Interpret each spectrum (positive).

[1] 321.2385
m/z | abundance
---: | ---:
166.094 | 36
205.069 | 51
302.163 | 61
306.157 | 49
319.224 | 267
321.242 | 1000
The ion is C20H33O3+. A better scan would help confirm this. tR 290 s.

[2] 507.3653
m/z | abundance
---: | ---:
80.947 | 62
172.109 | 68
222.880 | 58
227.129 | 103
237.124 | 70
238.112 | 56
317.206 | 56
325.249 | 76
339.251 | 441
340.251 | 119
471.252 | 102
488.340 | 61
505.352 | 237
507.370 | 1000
Best ion formula, uncertain: C28H52NaO6+. A better scan would help confirm this. tR 303 s.

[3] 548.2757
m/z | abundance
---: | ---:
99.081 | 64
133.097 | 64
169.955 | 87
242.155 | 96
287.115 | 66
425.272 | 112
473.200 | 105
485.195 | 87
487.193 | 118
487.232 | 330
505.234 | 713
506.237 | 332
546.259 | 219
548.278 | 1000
Probably LPE 22:6, C27H44NO7P, as [M+Na]+. This ion alone may not settle the call. (p = 0.75). tR 254 s.
Peak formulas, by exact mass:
  m/z 548.278 precursor
  m/z 505.234 C25H39NaO7P+ loss of C2H5N
  m/z 242.155 C16H20NO+
  m/z 99.081 C6H11O+

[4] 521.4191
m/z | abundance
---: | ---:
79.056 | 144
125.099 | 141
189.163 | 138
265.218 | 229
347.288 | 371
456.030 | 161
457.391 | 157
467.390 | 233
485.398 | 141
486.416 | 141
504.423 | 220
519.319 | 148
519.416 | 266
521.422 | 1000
Best ion formula, uncertain: C32H57O5+. A better scan would help confirm this. Some main peaks are unassigned, so the spectrum may be mixed. tR 297 s.

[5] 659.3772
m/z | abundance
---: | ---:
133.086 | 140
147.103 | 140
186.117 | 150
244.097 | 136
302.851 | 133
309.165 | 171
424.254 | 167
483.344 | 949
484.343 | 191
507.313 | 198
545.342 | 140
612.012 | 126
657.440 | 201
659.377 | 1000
Best ion formula, uncertain: C35H56NaO10+. A better scan would help confirm this. (p = 0.81). tR 285 s.
Peak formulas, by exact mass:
  m/z 659.377 precursor
  m/z 483.344 C29H48NaO4+
  m/z 147.103 C7H15O3+

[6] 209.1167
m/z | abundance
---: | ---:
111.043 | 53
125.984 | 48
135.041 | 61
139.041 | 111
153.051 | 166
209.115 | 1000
The ion is C12H17O3+. A better scan would help confirm this. tR 230 s.

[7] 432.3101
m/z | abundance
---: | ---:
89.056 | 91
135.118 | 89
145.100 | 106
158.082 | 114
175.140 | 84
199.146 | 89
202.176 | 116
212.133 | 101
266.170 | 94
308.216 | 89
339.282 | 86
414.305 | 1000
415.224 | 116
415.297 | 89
Best ion formula, uncertain: C26H42NO4+. (p = 0.80). tR 224 s.
Peak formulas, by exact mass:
  m/z 414.305 C26H40NO3+ loss of H2O
  m/z 199.146 C15H19+
  m/z 158.082 C7H12NO3+
  m/z 145.100 C11H13+
  m/z 135.118 C10H15+

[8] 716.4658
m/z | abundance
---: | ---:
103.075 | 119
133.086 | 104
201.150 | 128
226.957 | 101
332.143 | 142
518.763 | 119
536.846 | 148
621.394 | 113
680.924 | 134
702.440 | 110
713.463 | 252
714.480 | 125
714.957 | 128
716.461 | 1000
No formula scored well. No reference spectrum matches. tR 270 s.

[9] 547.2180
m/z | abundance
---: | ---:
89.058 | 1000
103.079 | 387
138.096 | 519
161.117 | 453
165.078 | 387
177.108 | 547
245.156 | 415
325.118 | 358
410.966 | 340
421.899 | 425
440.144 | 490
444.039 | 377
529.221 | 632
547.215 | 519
Fragments with one fitting formula: 89.058 C4H9O2+. Commonly read as 89.058 (polyethylene glycol unit), though other structures fit. No formula scored well. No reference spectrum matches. tR 239 s.

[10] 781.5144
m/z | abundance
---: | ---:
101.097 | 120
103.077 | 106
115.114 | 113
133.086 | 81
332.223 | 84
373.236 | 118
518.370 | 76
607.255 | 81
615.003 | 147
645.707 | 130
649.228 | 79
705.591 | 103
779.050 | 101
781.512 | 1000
Best ion formula, uncertain: C42H79KO8P+. This ion alone may not settle the call. tR 304 s.

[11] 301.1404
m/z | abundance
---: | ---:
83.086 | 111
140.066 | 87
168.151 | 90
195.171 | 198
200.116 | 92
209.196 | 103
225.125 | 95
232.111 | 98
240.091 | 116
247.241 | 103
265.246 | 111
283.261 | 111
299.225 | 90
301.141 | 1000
Best ion formula, uncertain: C16H22NaO4+. A better scan would help confirm this. tR 282 s.

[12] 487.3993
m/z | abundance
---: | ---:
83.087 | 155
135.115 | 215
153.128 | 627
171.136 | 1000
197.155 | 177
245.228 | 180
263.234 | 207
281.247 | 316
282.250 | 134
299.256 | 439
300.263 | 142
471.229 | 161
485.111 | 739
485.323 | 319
Best ion formula, uncertain: C28H55O6+. tR 306 s.

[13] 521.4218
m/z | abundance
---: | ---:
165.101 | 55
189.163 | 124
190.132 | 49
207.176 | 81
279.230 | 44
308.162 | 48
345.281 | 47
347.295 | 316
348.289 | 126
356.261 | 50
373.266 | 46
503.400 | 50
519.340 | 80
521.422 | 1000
Best ion formula, uncertain: C32H57O5+. A better scan would help confirm this. tR 296 s.

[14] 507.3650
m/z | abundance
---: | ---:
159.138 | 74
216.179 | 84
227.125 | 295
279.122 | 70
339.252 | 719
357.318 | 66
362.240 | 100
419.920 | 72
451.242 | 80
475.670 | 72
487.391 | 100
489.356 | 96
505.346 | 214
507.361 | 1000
Best ion formula, uncertain: C28H52NaO6+. A better scan would help confirm this. (p = 0.66). tR 303 s.
Peak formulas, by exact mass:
  m/z 507.361 precursor
  m/z 489.356 C28H50NaO5+ loss of H2O
  m/z 357.318 C25H41O+
  m/z 279.122 C13H20NaO5+
  m/z 227.125 C10H20NaO4+
  m/z 159.138 C9H19O2+

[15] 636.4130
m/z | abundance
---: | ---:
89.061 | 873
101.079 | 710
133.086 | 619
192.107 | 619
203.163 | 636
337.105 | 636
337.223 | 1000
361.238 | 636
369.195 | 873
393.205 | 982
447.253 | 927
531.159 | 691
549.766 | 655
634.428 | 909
Best ion formula, uncertain: C28H62NO14+. This spectrum alone may not be enough to confirm it. tR 272 s.

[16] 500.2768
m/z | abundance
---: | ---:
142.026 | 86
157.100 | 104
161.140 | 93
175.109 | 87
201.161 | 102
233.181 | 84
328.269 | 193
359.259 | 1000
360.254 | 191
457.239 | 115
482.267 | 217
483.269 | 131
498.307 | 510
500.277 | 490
A weak lead: LPE 20:5, C25H42NO7P, [M+H]+. (p = 0.58). tR 244 s.
Peak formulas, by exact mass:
  m/z 500.277 precursor
  m/z 482.267 C25H41NO6P+ loss of H2O
  m/z 457.239 C23H38O7P+ loss of C2H5N
  m/z 360.254 C22H34NO3+
  m/z 359.259 C23H35O3+
  m/z 157.100 C12H13+
  m/z 142.026 C2H9NO4P+

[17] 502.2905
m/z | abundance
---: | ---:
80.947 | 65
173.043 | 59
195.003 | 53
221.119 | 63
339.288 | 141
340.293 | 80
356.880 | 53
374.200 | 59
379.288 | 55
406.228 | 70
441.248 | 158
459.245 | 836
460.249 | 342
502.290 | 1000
A weak lead: LPE 18:1, C23H46NO7P, [M+Na]+. A better scan would help confirm this. (p = 0.61). tR 265 s.
Peak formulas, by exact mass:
  m/z 502.290 precursor
  m/z 459.245 C21H41NaO7P+ loss of C2H5N
  m/z 406.228 C17H38NNaO6P+ loss of C6H8O
  m/z 221.119 C13H17O3+

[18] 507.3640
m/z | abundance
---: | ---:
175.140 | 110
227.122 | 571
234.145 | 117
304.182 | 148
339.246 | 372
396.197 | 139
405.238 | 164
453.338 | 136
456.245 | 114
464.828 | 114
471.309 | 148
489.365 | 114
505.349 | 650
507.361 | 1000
Best ion formula, uncertain: C28H52NaO6+. A better scan would help confirm this. tR 299 s.

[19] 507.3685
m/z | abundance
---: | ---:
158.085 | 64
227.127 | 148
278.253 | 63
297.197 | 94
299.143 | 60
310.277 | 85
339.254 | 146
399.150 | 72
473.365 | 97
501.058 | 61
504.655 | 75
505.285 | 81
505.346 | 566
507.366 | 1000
Best ion formula, uncertain: C28H52NaO6+. A better scan would help confirm this. tR 298 s.

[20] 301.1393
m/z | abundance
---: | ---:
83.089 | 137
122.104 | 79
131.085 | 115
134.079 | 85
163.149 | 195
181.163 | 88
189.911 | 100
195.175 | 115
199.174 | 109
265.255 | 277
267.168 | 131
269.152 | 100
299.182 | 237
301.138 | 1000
Best ion formula, uncertain: C16H22NaO4+. A better scan would help confirm this. tR 281 s.

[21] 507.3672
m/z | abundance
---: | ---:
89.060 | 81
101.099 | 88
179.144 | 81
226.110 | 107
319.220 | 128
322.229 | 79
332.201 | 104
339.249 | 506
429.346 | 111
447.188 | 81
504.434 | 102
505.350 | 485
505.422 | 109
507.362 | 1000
Best ion formula, uncertain: C28H52NaO6+. A better scan would help confirm this. tR 302 s.

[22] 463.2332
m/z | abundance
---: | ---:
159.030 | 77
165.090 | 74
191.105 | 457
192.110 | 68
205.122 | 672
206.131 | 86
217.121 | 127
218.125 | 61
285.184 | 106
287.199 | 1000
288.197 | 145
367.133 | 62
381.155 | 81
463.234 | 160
Best ion formula, uncertain: C25H35O8+. (p = 0.53). tR 229 s.
Peak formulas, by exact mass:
  m/z 463.234 precursor
  m/z 381.155 C19H25O8+ loss of C6H10
  m/z 287.199 C19H27O2+
  m/z 285.184 C19H25O2+
  m/z 217.121 C14H17O2+
  m/z 205.122 C13H17O2+
  m/z 191.105 C12H15O2+
  m/z 165.090 C10H13O2+
  m/z 159.030 C6H7O5+

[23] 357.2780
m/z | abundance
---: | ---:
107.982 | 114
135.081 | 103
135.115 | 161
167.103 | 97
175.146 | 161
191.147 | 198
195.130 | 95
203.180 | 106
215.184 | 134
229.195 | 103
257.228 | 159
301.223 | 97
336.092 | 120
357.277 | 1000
The ion is C24H37O2+. A better scan would help confirm this. tR 245 s.

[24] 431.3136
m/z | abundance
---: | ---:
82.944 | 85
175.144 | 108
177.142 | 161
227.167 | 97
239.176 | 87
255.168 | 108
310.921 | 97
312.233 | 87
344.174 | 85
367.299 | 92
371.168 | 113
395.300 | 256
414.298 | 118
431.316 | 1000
Best ion formula, uncertain: C27H43O4+. A better scan would help confirm this. tR 263 s.

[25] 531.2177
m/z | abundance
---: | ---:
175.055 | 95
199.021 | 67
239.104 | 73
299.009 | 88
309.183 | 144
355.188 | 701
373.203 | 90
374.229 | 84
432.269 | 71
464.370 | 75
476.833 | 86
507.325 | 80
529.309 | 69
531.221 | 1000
Best ion formula, uncertain: C26H36NaO10+. A better scan would help confirm this. (p = 0.67). tR 242 s.
Peak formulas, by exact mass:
  m/z 531.221 precursor
  m/z 355.188 C20H28NaO4+
  m/z 199.021 C6H8NaO6+

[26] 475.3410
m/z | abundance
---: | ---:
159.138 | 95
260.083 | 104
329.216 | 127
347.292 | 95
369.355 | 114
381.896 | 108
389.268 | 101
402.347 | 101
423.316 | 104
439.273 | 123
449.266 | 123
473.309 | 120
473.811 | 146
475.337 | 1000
Best ion formula, uncertain: C29H47O5+. A better scan would help confirm this. tR 306 s.

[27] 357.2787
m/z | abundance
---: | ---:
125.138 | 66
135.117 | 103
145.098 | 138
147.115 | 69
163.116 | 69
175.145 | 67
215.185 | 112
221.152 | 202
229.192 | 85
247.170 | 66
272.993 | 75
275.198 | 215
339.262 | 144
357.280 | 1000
The ion is C24H37O2+. tR 248 s.

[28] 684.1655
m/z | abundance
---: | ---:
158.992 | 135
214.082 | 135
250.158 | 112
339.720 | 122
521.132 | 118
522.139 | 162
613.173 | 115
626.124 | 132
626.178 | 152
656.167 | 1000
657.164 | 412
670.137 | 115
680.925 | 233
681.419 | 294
Mass differences fit CO to 656.167. No formula scored well. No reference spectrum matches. tR 237 s.

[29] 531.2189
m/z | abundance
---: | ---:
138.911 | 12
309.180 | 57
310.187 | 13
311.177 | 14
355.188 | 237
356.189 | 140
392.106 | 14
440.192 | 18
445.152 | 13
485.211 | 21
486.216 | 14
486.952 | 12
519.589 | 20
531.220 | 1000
Best ion formula, uncertain: C26H36NaO10+. A better scan would help confirm this. (p = 0.81). tR 228 s.
Peak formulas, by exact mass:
  m/z 531.220 precursor
  m/z 485.211 C25H34NaO8+ loss of CH2O2
  m/z 355.188 C20H28NaO4+
  m/z 311.177 C24H23+
  m/z 309.180 C19H26NaO2+

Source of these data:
Sample origin: Homo sapiens
Mass spectrometer: maXis
Preparation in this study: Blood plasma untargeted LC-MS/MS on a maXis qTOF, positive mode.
Time: 000 min after dosing
Method: LC-MS/MS positive mode maXis
Clinical group: before antibiotics
Material: blood plasma
Treatment: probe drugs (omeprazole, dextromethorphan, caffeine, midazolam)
Study: INN - Drug Metabolism Blood
MassIVE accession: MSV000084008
